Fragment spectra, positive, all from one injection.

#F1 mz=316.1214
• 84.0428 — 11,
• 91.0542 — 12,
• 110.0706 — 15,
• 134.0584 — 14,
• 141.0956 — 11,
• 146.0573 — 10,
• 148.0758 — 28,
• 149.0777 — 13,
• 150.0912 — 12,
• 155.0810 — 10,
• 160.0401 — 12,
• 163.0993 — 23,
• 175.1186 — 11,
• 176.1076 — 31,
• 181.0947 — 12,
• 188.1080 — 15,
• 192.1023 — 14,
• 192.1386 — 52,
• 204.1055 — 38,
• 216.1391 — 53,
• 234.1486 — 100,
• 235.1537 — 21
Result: Fragments with one fitting formula: 110.0706 C5H8N3+, 91.0542 C7H7+. Candidate ion formulas, none certain: C14H22NO5S+ (73% of fragment height). RT = 1.9 min

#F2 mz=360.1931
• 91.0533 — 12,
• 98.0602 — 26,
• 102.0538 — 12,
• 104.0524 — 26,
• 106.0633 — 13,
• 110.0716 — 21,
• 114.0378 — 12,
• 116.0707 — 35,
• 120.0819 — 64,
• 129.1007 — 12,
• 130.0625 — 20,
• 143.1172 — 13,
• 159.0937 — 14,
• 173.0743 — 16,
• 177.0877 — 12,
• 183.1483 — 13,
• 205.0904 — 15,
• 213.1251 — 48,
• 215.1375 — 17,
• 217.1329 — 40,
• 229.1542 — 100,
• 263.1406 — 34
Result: Ion C19H26N3O4+, likely [M+H]+ of C19H25N3O4; structure open. This scan alone may not settle the call. Confidence 0.71. RT = 1.9 min.
Peak formulas, by exact mass: 91.0533: C7H7+ | 98.0602: C5H8NO+ | 110.0716: C5H8N3+ | 116.0707: C5H10NO2+ | 143.1172: C7H15N2O+ | 177.0877: C6H13N2O4+ | 213.1251: C13H15N3+• | 217.1329: C13H17N2O+ | 229.1542: C11H21N2O3+ | 263.1406: C14H19N2O3+ (loss of C5H7NO)
Structure candidates for C19H25N3O4 [M+H]+, most likely first: Phe-Pro-Pro, NC(Cc1ccccc1)C(=O)N1CCCC1C(=O)N1CCCC1C(=O)O 23% | Pro-Phe-Pro, O=C(NC(Cc1ccccc1)C(=O)N1CCCC1C(=O)O)C1CCCN1 6% | other 71%

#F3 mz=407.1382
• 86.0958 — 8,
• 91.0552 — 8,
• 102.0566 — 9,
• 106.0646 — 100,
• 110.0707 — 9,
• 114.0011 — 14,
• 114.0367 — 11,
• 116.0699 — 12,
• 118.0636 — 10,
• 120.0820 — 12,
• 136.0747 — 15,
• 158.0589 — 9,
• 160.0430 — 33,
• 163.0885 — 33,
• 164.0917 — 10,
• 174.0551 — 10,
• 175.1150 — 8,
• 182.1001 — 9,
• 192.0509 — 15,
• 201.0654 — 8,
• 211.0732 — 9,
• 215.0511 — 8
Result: Ion C18H23N4O5S+, likely [M+H]+ of C18H22N4O5S; structure open. Confidence 0.75. RT = 1.9 min.
Peak formulas, by exact mass: 86.0958: C5H12N+ | 91.0552: C7H7+ | 106.0646: C7H8N+ | 110.0707: C5H8N3+ | 114.0011: C4H4NOS+ | 114.0367: C5H8NS+ | 116.0699: C5H10NO2+ | 136.0747: C6H8N4+• | 160.0430: C6H10NO2S+ | 174.0551: C10H8NO2+ | 182.1001: C10H16NS+
Structure candidates for C18H22N4O5S [M+H]+, most likely first: CNC(=O)NC(C(=O)NC1C(=O)N2C1SC(C)(C)C2C(=O)O)c1ccccc1 20% | CC1(C)SC2C(NC(=O)C(NC(=O)CN)c3ccccc3)C(=O)N2C1C(=O)O 16% | CN(NC=O)C(C(=O)NC1C(=O)N2C1SC(C)(C)C2C(=O)O)c1ccccc1 5% | other 59%

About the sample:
Sample origin: Mus musculus
Mass spectrometer: impact
Run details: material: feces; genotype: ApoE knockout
Data set: ApoE-Knockout Mice Hypoxia Antibiotics
Accession: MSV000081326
